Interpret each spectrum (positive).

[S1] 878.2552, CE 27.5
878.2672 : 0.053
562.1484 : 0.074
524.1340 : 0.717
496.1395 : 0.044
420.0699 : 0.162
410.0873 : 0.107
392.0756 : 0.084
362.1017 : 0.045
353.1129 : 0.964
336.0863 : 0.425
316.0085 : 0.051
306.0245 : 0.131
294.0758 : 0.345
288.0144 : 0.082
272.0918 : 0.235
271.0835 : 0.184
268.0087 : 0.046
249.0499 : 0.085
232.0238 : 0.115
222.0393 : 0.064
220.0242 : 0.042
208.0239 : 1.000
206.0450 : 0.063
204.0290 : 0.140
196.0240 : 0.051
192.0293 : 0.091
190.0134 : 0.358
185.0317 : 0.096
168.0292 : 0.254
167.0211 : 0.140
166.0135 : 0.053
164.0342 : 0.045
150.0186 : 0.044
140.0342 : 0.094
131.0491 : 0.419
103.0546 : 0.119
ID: Small ions: 140.0342 C6H6NO3+, 103.0546 C8H7+.

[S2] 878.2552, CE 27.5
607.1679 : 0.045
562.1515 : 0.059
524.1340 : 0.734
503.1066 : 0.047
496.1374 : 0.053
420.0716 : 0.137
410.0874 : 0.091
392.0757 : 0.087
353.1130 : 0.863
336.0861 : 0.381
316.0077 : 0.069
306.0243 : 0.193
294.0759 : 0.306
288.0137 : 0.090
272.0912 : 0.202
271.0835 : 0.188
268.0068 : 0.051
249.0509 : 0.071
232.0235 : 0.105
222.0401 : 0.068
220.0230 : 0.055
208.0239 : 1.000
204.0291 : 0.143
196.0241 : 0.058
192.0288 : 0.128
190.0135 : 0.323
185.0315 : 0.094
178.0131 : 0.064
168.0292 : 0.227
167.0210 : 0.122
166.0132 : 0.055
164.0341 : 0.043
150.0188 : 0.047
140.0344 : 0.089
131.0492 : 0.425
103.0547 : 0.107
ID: Small ions: 166.0132 C7H4NO4+, 140.0344 C6H6NO3+, 103.0547 C8H7+.

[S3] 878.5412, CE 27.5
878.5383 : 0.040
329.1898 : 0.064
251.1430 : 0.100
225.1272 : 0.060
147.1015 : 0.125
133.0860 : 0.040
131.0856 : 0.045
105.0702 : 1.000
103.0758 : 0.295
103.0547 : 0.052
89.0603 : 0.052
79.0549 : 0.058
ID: Small ions: 147.1015 C7H15O3+, 105.0702 C8H9+, 103.0758 C5H11O2+, 103.0547 C8H7+, 89.0603 C4H9O2+, 79.0549 C6H7+.

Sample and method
Species named by the depositors: Scutellaria barbata
Acquired on: Q Exactive
Dataset: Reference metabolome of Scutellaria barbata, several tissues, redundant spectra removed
